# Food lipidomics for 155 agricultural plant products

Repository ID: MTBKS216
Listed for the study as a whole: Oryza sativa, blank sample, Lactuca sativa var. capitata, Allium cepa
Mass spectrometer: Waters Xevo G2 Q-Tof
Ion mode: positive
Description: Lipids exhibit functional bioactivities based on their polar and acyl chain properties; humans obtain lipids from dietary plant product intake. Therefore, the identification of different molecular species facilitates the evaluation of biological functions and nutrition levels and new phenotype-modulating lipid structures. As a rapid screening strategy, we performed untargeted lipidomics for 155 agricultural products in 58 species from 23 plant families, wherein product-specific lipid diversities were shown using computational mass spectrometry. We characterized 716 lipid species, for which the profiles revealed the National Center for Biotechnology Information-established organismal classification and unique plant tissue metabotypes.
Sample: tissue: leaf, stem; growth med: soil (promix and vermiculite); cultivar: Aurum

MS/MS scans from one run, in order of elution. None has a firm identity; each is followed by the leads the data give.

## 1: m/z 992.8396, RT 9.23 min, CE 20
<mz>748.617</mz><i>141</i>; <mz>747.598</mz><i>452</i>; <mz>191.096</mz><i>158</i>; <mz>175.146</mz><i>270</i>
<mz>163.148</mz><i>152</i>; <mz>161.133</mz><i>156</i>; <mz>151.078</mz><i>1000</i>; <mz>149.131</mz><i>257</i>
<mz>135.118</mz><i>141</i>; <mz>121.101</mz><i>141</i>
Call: Fragments with one fitting formula: 161.133 C12H17+, 135.118 C10H15+.

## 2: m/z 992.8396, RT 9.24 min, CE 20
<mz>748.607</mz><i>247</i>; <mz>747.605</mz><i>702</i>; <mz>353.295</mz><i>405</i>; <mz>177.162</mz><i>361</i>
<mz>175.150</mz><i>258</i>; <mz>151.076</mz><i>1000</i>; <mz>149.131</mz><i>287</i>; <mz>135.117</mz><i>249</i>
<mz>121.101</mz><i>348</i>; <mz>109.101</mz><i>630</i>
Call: Fragments with one fitting formula: 135.117 C10H15+.

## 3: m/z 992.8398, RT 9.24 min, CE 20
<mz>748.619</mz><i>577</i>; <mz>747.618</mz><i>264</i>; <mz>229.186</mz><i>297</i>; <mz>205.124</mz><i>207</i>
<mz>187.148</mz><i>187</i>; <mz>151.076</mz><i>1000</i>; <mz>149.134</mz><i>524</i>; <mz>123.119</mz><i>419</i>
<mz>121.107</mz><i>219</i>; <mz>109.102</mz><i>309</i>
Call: Fragments with one fitting formula: 149.134 C11H17+, 123.119 C9H15+, 109.102 C8H13+.

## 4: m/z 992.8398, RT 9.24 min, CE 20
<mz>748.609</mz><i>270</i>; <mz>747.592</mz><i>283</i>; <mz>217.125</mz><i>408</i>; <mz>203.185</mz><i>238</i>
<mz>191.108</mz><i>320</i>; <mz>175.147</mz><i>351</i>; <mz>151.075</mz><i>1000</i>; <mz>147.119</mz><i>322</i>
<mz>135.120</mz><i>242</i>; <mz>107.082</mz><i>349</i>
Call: No confident match or formula.

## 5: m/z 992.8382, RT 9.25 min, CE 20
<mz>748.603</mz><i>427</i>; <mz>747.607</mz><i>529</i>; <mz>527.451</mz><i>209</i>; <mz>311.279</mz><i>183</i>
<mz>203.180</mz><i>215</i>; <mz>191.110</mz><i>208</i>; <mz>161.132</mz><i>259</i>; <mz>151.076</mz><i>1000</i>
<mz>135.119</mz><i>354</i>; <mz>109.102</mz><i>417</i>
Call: Fragments with one fitting formula: 109.102 C8H13+.

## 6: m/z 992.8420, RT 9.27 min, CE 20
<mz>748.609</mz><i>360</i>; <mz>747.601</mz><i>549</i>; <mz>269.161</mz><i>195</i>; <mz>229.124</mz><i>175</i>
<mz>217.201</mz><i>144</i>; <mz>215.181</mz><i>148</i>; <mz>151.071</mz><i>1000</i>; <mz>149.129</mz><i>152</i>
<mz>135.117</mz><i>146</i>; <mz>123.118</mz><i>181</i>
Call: Fragments with one fitting formula: 135.117 C10H15+, 123.118 C9H15+.

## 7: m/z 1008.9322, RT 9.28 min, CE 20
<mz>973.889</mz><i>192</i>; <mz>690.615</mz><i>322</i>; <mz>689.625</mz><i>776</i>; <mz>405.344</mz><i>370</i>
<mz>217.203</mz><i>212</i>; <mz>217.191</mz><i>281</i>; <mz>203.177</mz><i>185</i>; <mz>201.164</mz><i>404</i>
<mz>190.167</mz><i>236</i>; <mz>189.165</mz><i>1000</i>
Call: Precursor loses H2O + NH3 to 973.889.

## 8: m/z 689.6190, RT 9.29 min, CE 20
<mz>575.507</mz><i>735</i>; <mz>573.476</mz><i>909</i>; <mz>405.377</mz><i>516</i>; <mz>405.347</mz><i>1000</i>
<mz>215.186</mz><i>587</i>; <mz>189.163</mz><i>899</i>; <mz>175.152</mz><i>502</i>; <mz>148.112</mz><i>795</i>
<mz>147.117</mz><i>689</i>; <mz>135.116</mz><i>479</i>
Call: Fragments with one fitting formula: 147.117 C11H15+.

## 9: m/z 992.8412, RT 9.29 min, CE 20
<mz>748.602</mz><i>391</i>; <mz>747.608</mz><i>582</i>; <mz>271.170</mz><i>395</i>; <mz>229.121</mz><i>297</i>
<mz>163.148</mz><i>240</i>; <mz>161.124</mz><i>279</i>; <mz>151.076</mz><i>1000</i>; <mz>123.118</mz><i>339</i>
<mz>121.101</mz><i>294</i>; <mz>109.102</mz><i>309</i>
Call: Fragments with one fitting formula: 123.118 C9H15+, 109.102 C8H13+.

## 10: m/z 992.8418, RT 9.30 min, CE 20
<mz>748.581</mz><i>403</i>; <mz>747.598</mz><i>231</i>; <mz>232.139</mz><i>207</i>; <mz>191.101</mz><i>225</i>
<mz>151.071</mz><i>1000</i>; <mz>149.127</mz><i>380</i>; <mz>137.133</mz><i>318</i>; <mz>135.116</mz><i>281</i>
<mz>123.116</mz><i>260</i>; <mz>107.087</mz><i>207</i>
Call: Fragments with one fitting formula: 149.127 C6H17N2O2+, 107.087 C8H11+.

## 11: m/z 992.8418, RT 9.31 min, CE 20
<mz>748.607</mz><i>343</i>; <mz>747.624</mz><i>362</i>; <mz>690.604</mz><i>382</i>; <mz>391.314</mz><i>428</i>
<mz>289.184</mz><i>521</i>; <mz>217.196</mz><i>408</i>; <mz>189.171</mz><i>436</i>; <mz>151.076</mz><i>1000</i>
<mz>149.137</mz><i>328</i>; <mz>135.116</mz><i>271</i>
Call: Unknown.

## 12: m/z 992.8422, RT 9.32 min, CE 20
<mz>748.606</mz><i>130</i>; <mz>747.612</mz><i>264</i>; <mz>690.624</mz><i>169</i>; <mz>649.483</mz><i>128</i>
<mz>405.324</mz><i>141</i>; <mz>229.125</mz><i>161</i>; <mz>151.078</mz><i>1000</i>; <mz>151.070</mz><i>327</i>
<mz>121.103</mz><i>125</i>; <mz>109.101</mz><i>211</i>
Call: Unknown.

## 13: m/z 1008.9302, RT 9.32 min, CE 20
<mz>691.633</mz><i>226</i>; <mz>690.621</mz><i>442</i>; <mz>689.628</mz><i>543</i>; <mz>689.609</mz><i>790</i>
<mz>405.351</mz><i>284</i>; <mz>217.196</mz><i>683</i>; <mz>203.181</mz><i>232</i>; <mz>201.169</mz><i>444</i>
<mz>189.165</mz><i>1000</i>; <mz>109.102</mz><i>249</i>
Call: Fragments with one fitting formula: 109.102 C8H13+.

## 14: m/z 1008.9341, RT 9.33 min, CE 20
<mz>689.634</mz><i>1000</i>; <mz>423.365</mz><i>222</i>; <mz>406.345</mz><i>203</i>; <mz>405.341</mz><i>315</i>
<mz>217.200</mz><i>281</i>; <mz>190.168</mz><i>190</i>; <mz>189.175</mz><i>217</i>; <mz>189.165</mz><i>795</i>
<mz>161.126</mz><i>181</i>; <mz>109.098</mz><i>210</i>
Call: Unknown.

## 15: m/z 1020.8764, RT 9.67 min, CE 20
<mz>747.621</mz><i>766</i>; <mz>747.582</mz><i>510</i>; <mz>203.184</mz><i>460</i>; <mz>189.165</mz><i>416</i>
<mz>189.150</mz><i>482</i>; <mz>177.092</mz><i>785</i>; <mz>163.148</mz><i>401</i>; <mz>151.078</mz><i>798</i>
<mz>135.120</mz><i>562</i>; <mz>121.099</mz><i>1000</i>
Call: No confident match or formula.

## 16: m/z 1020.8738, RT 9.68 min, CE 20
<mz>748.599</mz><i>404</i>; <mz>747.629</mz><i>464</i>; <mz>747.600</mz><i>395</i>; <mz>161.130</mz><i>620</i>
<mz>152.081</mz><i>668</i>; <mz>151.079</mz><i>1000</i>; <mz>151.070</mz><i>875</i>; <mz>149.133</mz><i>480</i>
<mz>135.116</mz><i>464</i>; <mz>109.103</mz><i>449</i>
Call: Fragments with one fitting formula: 109.103 C8H13+.

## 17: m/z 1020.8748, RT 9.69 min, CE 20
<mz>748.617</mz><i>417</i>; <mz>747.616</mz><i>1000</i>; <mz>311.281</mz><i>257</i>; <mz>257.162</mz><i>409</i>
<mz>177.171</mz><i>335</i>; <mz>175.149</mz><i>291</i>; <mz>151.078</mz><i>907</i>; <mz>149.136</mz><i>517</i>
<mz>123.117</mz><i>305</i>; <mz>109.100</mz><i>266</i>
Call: Fragments with one fitting formula: 123.117 C9H15+.

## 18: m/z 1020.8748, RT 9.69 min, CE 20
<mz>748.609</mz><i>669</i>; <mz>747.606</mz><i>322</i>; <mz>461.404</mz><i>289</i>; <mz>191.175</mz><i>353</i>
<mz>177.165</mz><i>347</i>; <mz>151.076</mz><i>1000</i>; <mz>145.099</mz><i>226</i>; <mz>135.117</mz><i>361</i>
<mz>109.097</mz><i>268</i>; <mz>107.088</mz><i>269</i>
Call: Unknown.

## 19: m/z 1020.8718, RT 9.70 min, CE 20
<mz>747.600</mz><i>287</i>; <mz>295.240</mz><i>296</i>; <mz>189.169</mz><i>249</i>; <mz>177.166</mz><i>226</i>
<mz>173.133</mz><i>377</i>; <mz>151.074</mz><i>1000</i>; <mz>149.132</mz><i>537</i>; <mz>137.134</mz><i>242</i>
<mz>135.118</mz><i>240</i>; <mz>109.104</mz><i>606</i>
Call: Fragments with one fitting formula: 137.134 C10H17+, 135.118 C10H15+.

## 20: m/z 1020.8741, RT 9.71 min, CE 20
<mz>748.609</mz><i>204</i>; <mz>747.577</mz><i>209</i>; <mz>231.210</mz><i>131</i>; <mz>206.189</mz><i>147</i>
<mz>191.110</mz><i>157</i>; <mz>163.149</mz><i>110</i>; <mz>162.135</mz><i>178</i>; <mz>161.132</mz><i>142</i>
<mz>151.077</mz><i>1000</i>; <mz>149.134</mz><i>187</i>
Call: Fragments with one fitting formula: 163.149 C12H19+, 149.134 C11H17+.

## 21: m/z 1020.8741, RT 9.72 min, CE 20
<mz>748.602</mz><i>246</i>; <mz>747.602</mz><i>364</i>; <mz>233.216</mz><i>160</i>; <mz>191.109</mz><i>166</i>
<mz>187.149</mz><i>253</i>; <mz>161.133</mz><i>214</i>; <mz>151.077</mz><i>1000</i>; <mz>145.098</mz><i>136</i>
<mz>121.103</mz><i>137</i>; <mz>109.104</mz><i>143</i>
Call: Unknown.

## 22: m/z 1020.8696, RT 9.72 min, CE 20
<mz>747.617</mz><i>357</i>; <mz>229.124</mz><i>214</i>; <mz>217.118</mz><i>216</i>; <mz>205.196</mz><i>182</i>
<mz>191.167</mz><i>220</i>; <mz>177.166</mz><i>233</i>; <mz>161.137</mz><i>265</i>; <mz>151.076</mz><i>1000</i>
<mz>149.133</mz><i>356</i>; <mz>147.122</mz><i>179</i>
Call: Fragments with one fitting formula: 149.133 C11H17+.

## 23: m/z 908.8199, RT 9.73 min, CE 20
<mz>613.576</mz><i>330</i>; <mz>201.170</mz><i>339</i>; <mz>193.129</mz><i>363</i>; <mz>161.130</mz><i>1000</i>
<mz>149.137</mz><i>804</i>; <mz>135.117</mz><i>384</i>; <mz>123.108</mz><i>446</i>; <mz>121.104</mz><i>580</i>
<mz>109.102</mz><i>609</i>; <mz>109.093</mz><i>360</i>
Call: Best ion formula, uncertain: C63H106NO2+. Some main peaks are unassigned, so the spectrum may be mixed.

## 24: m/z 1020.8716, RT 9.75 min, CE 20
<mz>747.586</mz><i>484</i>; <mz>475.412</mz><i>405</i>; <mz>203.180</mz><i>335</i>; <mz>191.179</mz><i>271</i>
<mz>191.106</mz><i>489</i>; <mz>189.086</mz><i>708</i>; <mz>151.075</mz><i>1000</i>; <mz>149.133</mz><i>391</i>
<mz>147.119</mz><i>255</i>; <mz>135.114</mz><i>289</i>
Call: Unknown.

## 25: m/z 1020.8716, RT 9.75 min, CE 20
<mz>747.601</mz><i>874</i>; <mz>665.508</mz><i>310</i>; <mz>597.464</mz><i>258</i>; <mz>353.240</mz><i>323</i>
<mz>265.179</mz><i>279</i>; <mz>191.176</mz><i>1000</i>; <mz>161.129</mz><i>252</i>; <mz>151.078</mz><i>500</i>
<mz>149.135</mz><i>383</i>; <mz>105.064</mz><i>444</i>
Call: Fragments with one fitting formula: 105.064 C3H9N2O2+.

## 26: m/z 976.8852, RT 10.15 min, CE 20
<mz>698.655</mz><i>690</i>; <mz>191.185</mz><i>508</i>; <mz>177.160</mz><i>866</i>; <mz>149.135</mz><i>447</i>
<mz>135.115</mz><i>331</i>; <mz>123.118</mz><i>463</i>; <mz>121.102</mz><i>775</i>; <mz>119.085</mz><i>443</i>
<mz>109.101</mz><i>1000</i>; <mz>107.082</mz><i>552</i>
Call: Fragments with one fitting formula: 123.118 C9H15+.

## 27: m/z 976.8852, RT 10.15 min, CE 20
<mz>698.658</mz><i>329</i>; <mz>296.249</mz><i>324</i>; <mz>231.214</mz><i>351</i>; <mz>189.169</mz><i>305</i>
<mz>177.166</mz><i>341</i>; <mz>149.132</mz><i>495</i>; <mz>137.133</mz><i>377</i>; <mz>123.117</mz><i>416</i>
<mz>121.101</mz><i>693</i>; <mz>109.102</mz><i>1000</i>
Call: Fragments with one fitting formula: 137.133 C10H17+, 109.102 C8H13+.

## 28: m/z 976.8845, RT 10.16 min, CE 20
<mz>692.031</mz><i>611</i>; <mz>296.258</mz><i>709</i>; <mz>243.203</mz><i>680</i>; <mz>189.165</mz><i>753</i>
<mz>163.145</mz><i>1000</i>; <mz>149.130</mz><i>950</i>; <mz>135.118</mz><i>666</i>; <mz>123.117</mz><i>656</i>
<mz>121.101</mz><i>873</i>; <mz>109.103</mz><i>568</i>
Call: Fragments with one fitting formula: 135.118 C10H15+, 109.103 C8H13+.

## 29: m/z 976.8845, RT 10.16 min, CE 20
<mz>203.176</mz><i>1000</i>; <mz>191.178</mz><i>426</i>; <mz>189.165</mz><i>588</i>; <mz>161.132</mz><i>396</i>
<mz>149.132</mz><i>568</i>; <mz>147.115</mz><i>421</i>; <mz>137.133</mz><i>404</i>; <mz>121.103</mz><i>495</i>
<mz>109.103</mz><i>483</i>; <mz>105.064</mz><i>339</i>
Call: Fragments with one fitting formula: 109.103 C8H13+.

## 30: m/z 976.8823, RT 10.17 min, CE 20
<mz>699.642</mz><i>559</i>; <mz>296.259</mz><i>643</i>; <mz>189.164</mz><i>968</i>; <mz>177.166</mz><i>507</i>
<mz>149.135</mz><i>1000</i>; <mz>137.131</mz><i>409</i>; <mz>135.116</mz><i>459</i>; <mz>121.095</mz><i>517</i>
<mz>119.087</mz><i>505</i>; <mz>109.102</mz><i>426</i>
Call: Fragments with one fitting formula: 109.102 C8H13+.

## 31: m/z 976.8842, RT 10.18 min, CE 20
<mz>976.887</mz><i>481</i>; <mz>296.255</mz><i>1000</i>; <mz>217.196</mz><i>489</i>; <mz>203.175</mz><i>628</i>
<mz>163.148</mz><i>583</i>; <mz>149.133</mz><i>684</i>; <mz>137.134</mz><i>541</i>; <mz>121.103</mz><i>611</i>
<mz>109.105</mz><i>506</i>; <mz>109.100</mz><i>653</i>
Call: Fragments with one fitting formula: 149.133 C11H17+, 137.134 C10H17+.

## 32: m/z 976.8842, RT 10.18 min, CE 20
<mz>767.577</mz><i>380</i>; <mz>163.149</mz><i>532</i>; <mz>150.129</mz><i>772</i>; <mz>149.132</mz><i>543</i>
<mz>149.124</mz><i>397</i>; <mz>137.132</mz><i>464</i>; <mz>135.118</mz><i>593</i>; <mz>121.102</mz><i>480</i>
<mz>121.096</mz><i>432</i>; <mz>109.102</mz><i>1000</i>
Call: Fragments with one fitting formula: 163.149 C12H19+, 150.129 C10H16N+, 135.118 C10H15+, 109.102 C8H13+.

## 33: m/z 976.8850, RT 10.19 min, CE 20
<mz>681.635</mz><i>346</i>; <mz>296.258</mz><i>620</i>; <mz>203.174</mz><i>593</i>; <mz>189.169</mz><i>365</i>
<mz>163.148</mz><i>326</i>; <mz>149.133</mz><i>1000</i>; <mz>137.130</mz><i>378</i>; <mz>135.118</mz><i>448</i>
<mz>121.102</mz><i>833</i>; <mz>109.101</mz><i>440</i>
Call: Fragments with one fitting formula: 149.133 C11H17+, 135.118 C10H15+.

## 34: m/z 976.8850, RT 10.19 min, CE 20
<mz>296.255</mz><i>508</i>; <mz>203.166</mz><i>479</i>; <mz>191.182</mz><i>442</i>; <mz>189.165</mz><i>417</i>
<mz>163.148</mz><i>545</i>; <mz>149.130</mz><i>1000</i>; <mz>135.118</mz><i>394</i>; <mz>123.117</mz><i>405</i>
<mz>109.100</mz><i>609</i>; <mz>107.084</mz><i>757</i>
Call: Fragments with one fitting formula: 135.118 C10H15+.
